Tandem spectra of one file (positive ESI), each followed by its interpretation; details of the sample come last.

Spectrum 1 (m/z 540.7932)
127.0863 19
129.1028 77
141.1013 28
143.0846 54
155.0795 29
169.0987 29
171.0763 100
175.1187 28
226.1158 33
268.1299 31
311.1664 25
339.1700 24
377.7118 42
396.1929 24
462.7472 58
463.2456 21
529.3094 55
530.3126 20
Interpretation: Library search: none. Formula: undetermined. Neutral losses: C6H6 to 462.7472. Eluted at 2.6 min.

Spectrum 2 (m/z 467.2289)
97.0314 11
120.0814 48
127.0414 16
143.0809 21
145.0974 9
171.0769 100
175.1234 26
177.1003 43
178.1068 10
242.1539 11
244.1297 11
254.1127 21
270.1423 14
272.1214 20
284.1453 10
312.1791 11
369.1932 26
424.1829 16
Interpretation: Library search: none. Ranked ion formulas (unconfirmed): C25H31N4O5+ (96% of fragment height). By mass alone: 120.0814 C8H10N+. Commonly read as 120.0814 (phenylalanine immonium), though other structures fit. Eluted at 2.6 min.

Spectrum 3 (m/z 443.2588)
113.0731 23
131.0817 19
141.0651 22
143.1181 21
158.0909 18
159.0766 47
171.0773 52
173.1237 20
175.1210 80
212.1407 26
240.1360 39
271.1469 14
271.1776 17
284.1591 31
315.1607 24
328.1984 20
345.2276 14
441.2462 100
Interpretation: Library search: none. Formula: undetermined. Eluted at 3.0 min.

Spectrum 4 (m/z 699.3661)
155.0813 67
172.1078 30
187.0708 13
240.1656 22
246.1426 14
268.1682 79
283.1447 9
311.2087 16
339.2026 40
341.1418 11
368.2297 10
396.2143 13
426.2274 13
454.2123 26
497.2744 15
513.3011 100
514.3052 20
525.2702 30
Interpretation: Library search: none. Formula: undetermined. Eluted at 3.0 min.

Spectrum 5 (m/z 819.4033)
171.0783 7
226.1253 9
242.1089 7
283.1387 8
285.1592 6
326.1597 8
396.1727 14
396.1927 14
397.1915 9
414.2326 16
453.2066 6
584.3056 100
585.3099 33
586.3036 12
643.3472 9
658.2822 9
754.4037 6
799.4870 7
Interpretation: Tentative composition C46H55N6O8+. This ion alone may not settle the call. Eluted at 3.2 min.
Annotated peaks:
171.0783: C7H11N2O3+
226.1253: C15H16NO+
242.1089: C5H16N5O6+
285.1592: C17H21N2O2+

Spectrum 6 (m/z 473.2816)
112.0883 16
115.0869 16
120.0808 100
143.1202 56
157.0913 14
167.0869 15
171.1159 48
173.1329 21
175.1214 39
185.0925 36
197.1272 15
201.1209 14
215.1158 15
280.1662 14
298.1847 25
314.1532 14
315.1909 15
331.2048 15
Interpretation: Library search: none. Formula: undetermined. By mass alone: 115.0869 C5H11N2O+. Eluted at 3.3 min.

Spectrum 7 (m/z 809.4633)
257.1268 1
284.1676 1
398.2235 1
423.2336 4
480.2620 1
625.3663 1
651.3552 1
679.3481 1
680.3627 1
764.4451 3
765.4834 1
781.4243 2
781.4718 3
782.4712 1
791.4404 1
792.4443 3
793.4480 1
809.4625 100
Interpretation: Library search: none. Formula: undetermined. Neutral losses: NH3 to 792.4443, CO to 781.4718, CH3NO to 764.4451. Eluted at 3.4 min.

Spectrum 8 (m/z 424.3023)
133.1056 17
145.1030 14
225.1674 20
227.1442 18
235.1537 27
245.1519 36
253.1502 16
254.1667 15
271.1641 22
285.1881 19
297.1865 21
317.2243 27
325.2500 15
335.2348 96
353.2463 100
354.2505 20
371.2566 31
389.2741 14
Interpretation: [M+NH4]+ of C24H38O5; best candidate, uncertain: 7-Ketodeoxycholic acid, CC(CCC(=O)O)C1CCC2C3C(=O)CC4CC(O)CCC4(C)C3CC(O)C12C. Eluted at 4.7 min.
Candidates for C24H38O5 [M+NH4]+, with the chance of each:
7-Ketodeoxycholic acid, CC(CCC(=O)O)C1CCC2C3C(=O)CC4CC(O)CCC4(C)C3CC(O)C12C: 58%
other: 42%
Annotated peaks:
145.1030: C11H13+
227.1442: C16H19O+ (C8H23NO4 lost)
235.1537: C11H23O5+ (C13H19N lost)
325.2500: C23H33O+ (CH9NO4 lost)
335.2348: C24H31O+ (H11NO4 lost)
353.2463: C24H33O2+ (H9NO3 lost)
371.2566: C24H35O3+ (2 H2O + NH3 lost)

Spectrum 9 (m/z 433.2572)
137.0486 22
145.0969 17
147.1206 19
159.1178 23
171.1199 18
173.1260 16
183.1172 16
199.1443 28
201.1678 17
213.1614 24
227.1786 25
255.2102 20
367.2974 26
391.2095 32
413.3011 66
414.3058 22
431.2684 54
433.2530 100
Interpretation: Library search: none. Formula: undetermined. Neutral losses: C3H6 to 391.2095. Eluted at 5.2 min.

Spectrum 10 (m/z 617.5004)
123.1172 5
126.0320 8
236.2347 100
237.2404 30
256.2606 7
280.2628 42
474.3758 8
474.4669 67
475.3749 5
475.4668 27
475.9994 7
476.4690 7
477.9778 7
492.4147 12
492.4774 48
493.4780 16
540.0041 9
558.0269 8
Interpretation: Likely formula C34H69N2O5P ([M+H]+, ion C34H70N2O5P+). Eluted at 7.8 min.
Candidates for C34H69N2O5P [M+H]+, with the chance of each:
CCCCCCCCCCCC=CC(O)C(COP(=O)(O)CCN)NC(=O)CCCCCCCCCCCCCCC (in silico): 22%
other: 78%
Annotated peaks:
123.1172: C9H15+
126.0320: C2H9NO3P+
280.2628: C18H34NO+
474.3758: C26H53NO4P+ (C8H17NO lost)
474.4669: C32H60NO+ (C2H10NO4P lost)
492.4147: C27H59NO4P+ (C7H11NO lost)
492.4774: C32H62NO2+ (C2H8NO3P lost)

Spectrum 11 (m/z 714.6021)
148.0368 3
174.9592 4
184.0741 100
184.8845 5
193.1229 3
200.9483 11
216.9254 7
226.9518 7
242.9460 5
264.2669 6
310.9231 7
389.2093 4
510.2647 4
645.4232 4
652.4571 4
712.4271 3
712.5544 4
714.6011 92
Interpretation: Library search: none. Ranked ion formulas (unconfirmed): C45H80NO5+ (42% of fragment height). Eluted at 8.9 min.

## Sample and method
Source given for the study: animalia
Acquired on: maXis
Preparation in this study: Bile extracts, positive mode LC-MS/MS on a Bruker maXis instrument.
Method: positive mode LC-MS/MS, maXis
Material: bile
Data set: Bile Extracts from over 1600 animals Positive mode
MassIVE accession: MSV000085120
